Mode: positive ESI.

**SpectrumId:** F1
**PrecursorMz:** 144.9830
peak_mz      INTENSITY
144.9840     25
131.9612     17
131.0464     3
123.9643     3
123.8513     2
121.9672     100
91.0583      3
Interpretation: Likely inorganic or metal-containing ion. Confidence 0.80. Observed at 12.0 min.

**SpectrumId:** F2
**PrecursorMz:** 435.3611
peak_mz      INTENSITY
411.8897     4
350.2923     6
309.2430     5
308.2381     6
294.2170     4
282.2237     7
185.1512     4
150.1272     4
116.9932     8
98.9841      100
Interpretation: [M+H]+ of C24H51O4P; a weak lead is Tris(2-ethylhexyl)phosphate, CCCCC(CC)COP(=O)(OCC(CC)CCCC)OCC(CC)CCCC or something close to it. Likely class: Organic phosphoric acids and derivatives. Confidence 0.56. Observed at 12.0 min.
Structure candidates for C24H51O4P [M+H]+, most likely first: Tris(2-ethylhexyl)phosphate, CCCCC(CC)COP(=O)(OCC(CC)CCCC)OCC(CC)CCCC (36%) | trioctyl phosphate, CCCCCCCCOP(=O)(OCCCCCCCC)OCCCCCCCC (3%) | other (61%)
Annotated peaks: 98.9841 = H4O4P+

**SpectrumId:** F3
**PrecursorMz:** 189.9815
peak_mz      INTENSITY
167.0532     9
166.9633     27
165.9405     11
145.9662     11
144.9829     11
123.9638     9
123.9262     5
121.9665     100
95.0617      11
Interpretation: Likely inorganic or metal-containing ion. Confidence 0.80. Observed at 12.2 min.

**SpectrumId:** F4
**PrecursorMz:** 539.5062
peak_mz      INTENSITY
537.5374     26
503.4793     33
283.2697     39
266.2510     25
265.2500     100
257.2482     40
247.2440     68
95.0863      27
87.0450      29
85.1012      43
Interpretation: Ion formula probably C34H67O4+. Observed at 11.9 min.

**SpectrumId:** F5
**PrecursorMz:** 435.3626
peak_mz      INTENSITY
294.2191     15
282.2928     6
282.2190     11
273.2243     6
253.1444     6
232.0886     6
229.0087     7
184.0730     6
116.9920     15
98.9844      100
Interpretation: The ion is C24H52O4P+. A better scan would help confirm this. Confidence 0.95. Observed at 11.9 min.
Structure candidates for C24H51O4P [M+H]+, most likely first: Tris(2-ethylhexyl)phosphate, CCCCC(CC)COP(=O)(OCC(CC)CCCC)OCC(CC)CCCC (32%) | didodecyl hydrogen phosphate, CCCCCCCCCCCCOP(=O)(O)OCCCCCCCCCCCC (5%) | trioctyl phosphate, CCCCCCCCOP(=O)(OCCCCCCCC)OCCCCCCCC (4%) | other (59%)
Annotated peaks: 98.9844 = H4O4P+

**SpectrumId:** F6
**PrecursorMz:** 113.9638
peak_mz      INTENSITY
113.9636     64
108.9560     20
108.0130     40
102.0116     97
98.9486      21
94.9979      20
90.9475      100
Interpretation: Likely inorganic or metal-containing ion. A better scan would help confirm this. Confidence 0.67. Observed at 12.5 min.

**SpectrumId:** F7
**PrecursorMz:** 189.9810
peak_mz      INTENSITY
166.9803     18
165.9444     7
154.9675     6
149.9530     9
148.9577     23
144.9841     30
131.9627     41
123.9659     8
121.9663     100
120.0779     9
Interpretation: Likely inorganic or metal-containing ion. Confidence 0.80. Observed at 11.4 min.

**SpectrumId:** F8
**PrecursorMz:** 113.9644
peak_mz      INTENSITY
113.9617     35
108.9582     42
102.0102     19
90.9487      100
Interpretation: Likely iron adduct ion: FeC2H4NO+. A better scan would help confirm this. Confidence 0.95. Observed at 12.4 min.

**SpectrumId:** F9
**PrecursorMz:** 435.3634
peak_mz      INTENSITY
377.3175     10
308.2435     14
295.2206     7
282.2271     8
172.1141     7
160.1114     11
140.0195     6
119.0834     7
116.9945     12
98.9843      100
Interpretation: The ion is C24H52O4P+. A better scan would help confirm this. Confidence 0.95. Observed at 11.9 min.
Structure candidates for C24H51O4P [M+H]+, most likely first: Tris(2-ethylhexyl)phosphate, CCCCC(CC)COP(=O)(OCC(CC)CCCC)OCC(CC)CCCC (32%) | didodecyl hydrogen phosphate, CCCCCCCCCCCCOP(=O)(O)OCCCCCCCCCCCC (5%) | trioctyl phosphate, CCCCCCCCOP(=O)(OCCCCCCCC)OCCCCCCCC (4%) | other (59%)
Annotated peaks: 98.9843 = H4O4P+ | 377.3175 = C21H46O3P+ (C3H6O lost)

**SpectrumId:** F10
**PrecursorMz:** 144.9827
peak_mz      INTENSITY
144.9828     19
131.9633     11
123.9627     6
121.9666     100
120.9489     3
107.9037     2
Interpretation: Likely inorganic or metal-containing ion. Confidence 0.80. Observed at 11.4 min.

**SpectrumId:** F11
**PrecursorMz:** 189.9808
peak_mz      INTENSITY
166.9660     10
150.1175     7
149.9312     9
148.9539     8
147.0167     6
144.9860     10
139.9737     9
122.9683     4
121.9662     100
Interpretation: Likely inorganic or metal-containing ion. Confidence 0.80. Observed at 12.4 min.

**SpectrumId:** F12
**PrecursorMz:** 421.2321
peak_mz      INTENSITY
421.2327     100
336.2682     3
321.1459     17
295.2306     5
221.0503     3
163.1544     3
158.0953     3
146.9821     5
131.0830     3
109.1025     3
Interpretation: Tentatively Tri(butoxyethyl)phosphate, CCCCOCCOP(=O)(OCCOCCCC)OCCOCCCC (C18H39O7P, [M+Na]+). Observed at 11.7 min.

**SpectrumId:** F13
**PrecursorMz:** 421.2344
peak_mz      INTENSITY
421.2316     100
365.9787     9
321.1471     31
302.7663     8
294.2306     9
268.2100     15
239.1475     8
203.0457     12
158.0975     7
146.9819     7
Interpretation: Ion formula probably C18H39NaO7P+. Observed at 11.7 min.

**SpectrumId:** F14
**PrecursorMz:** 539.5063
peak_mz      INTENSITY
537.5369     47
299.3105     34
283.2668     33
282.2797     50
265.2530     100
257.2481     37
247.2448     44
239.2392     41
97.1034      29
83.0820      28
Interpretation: No annotation. Observed at 12.0 min.

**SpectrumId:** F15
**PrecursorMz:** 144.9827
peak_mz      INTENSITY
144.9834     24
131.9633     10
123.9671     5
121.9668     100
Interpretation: Likely inorganic or metal-containing ion. Confidence 0.80. Observed at 12.1 min.

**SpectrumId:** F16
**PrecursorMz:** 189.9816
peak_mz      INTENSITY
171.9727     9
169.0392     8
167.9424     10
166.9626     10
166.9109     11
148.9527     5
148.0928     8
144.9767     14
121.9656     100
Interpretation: Likely inorganic or metal-containing ion. Confidence 0.80. Observed at 12.1 min.

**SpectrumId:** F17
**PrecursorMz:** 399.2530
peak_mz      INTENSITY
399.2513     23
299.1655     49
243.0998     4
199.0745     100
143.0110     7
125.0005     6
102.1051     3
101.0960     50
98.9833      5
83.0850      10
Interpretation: Likely Tri(butoxyethyl)phosphate, CCCCOCCOP(=O)(OCCOCCCC)OCCOCCCC or a close isomer (C18H39O7P, [M+H]+). Likely class: Organic phosphoric acids and derivatives. Confidence 0.87. Observed at 11.7 min.
Structure candidates for C18H39O7P [M+H]+, most likely first: Tri(butoxyethyl)phosphate, CCCCOCCOP(=O)(OCCOCCCC)OCCOCCCC (44%) | other (56%)
Annotated peaks: 83.0850 = C6H11+ | 101.0960 = C6H13O+ | 125.0005 = C2H6O4P+ | 143.0110 = C2H8O5P+ | 199.0745 = C6H16O5P+ | 243.0998 = C8H20O6P+ | 399.2513 = precursor

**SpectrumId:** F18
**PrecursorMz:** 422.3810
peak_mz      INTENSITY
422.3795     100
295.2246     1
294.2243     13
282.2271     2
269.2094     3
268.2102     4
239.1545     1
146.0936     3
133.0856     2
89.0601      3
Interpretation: Fragments with one fitting formula: 89.0601 C4H9O2+. Observed at 11.8 min.

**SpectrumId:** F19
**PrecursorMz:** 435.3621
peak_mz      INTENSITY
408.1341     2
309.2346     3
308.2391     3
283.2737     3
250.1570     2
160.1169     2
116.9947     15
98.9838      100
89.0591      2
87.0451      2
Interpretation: C24H52O4P+; most likely C24H51O4P as [M+H]+. No structure assigned. Confidence 0.87. Observed at 11.9 min.
Structure candidates for C24H51O4P [M+H]+, most likely first: Tris(2-ethylhexyl)phosphate, CCCCC(CC)COP(=O)(OCC(CC)CCCC)OCC(CC)CCCC (30%) | dodecyl dihexyl phosphate, CCCCCCCCCCCCOP(=O)(OCCCCCC)OCCCCCC (5%) | other (65%)
Annotated peaks: 98.9838 = H4O4P+

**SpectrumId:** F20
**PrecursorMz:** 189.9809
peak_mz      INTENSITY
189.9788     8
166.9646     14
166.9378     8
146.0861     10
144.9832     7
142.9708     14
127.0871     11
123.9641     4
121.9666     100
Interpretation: Likely inorganic or metal-containing ion. Confidence 0.80. Observed at 12.3 min.

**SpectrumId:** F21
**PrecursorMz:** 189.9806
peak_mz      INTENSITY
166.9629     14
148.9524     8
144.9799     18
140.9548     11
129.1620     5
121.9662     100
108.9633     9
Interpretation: Likely inorganic or metal-containing ion. Confidence 0.80. Observed at 12.0 min.

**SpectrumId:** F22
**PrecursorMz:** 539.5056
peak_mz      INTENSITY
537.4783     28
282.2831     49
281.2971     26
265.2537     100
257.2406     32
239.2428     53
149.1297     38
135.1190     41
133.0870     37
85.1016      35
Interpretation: Ion formula probably C34H67O4+. Some main peaks are unassigned, so the spectrum may be mixed. Observed at 12.1 min.

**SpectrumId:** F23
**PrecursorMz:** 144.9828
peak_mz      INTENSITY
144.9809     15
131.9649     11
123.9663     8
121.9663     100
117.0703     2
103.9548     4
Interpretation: Likely inorganic or metal-containing ion. Confidence 0.80. Observed at 12.4 min.

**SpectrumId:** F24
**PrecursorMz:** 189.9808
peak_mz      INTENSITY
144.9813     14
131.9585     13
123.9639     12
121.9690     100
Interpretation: Likely inorganic or metal-containing ion. Confidence 0.80. Observed at 12.3 min.

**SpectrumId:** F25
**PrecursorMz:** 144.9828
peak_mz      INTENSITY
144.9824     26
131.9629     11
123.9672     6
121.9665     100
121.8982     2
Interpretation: Likely inorganic or metal-containing ion. Confidence 0.80. Observed at 11.7 min.

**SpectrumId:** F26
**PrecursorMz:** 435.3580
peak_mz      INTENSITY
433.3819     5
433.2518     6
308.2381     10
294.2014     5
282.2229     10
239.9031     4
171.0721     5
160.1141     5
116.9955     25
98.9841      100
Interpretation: The ion is C24H52O4P+. A better scan would help confirm this. Confidence 0.95. Observed at 11.9 min.
Structure candidates for C24H51O4P [M+H]+, most likely first: Tris(2-ethylhexyl)phosphate, CCCCC(CC)COP(=O)(OCC(CC)CCCC)OCC(CC)CCCC (32%) | didodecyl hydrogen phosphate, CCCCCCCCCCCCOP(=O)(O)OCCCCCCCCCCCC (5%) | trioctyl phosphate, CCCCCCCCOP(=O)(OCCCCCCCC)OCCCCCCCC (4%) | other (59%)
Annotated peaks: 98.9841 = H4O4P+

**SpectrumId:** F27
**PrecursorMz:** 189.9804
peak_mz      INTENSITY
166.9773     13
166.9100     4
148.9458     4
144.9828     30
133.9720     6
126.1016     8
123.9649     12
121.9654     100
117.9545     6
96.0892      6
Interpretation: Likely inorganic or metal-containing ion. Confidence 0.80. Observed at 11.5 min.

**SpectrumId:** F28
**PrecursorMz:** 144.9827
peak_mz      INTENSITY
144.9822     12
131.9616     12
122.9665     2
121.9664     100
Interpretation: Likely inorganic or metal-containing ion. Confidence 0.80. Observed at 12.0 min.

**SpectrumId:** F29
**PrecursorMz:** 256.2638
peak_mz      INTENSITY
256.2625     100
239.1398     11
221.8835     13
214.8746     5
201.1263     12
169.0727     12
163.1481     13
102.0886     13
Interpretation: The ion is C16H34NO+. A better scan would help confirm this. Observed at 12.0 min.

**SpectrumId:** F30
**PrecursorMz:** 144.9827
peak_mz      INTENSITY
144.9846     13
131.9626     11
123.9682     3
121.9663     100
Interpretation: Likely inorganic or metal-containing ion. Confidence 0.80. Observed at 11.6 min.

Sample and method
Organism: Homo sapiens
Acquired on: maXis
Method: RP C18 LC-MS/MS positive, maXis qTOF
Material: feces (swab extract)
Extract: 90% ethanol
Project: AMG 500 antibiotics 09222016
Repository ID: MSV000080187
